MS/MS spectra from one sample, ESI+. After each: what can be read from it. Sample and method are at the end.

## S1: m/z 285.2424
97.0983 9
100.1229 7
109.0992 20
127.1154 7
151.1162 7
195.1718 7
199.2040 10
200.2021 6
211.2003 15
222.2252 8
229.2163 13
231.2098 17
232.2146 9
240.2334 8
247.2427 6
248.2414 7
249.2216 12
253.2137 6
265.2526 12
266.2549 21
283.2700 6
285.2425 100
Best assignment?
Tentative composition C17H33O3+. Observed at 6.6 min.

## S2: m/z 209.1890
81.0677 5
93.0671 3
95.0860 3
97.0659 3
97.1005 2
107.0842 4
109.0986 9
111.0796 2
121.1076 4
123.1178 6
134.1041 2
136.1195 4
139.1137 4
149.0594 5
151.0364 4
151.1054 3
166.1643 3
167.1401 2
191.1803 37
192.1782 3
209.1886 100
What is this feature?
Ion formula C14H25O+; adduct and structure open. A better scan would help confirm this. Confidence 0.98. Observed at 6.5 min.
Peak formulas, by exact mass: m/z 95.0860 C7H11+ loss of C7H14O; m/z 97.0659 C6H9O+ loss of C8H16; m/z 97.1005 C7H13+ loss of C7H12O; m/z 107.0842 C8H11+ loss of C6H14O; m/z 111.0796 C7H11O+ loss of C7H14; m/z 123.1178 C9H15+ loss of C5H10O; m/z 191.1803 C14H23+ loss of H2O; m/z 209.1886 C14H25O+ (precursor)

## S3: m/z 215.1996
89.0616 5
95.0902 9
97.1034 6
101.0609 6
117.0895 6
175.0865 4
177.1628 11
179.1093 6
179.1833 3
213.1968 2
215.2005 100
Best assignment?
Tentative composition C13H27O2+. Observed at 6.6 min.

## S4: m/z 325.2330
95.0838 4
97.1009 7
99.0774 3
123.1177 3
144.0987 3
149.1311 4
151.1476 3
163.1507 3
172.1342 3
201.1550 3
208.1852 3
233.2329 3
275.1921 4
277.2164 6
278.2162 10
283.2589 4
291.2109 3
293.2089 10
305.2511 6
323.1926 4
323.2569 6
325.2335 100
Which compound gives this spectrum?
Ion formula C17H34NaO4+; adduct and structure open. Another ion of the same compound would help confirm this. Observed at 6.6 min.

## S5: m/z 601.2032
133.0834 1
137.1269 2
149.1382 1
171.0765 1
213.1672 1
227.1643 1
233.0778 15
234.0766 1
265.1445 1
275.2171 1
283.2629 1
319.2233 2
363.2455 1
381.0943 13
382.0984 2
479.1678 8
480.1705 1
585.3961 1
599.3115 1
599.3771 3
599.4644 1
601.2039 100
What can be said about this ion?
By mass alone: 149.1382 C5H17N4O+. Observed at 6.6 min.

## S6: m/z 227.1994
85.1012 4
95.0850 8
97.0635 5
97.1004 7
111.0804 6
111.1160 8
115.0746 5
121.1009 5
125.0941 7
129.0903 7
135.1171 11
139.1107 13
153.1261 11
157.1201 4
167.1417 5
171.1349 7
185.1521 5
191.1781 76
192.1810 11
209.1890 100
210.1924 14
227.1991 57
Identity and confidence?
[M+H]+ of C14H26O2; a weak lead is delta-Tetradecalactone, CCCCCCCCCC1CCCC(=O)O1 or something close to it. Likely class: Lactones. Confidence 0.51. Observed at 6.6 min.
Peak formulas, by exact mass: m/z 95.0850 C7H11+ loss of C7H16O2; m/z 97.0635 C6H9O+ loss of C8H18O; m/z 97.1004 C7H13+ loss of C7H14O2; m/z 111.0804 C7H11O+ loss of C7H16O; m/z 111.1160 C8H15+ loss of C6H12O2; m/z 115.0746 C6H11O2+ loss of C8H16; m/z 121.1009 C9H13+ loss of C5H14O2; m/z 129.0903 C7H13O2+ loss of C7H14; m/z 139.1107 C9H15O+ loss of C5H12O; m/z 153.1261 C10H17O+ loss of C4H10O; m/z 167.1417 C11H19O+ loss of C3H8O; m/z 185.1521 C11H21O2+ loss of C3H6; m/z 191.1781 C14H23+ loss of 2 H2O; m/z 209.1890 C14H25O+ loss of H2O; m/z 227.1991 C14H27O2+ (precursor)
Possible structures for C14H26O2 [M+H]+ (probability): 0.36 delta-Tetradecalactone, CCCCCCCCCC1CCCC(=O)O1; 0.07 gamma-Tetradecalactone, CCCCCCCCCCC1CCC(=O)O1; 0.04 8-heptyloxocan-2-one, CCCCCCCC1CCCCCC(=O)O1; 0.53 not listed

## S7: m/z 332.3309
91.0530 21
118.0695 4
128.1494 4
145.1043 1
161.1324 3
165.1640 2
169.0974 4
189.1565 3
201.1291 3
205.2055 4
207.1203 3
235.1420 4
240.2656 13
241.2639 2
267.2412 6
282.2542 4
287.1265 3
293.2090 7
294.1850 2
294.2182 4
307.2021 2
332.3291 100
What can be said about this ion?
[M]+ of C23H42N; a weak lead is Benzyl-dimethyl-tetradecylammonium, CCCCCCCCCCCCCC[N+](C)(C)Cc1ccccc1 or something close to it. Observed at 6.5 min.

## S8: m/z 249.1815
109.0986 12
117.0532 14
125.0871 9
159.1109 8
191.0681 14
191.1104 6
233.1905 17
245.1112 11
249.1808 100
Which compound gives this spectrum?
Tentative composition C14H26NaO2+. A better scan would help confirm this. Observed at 6.6 min.

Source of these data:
Organism: Homo sapiens
MS platform: maXis
Study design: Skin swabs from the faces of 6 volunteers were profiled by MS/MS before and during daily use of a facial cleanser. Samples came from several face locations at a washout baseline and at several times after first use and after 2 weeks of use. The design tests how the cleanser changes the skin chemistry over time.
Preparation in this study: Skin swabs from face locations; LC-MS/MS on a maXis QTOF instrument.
Time: day 1, 4 hours after first use
Material: facial skin swab
Treatment: Colgate facial cleanser
Project: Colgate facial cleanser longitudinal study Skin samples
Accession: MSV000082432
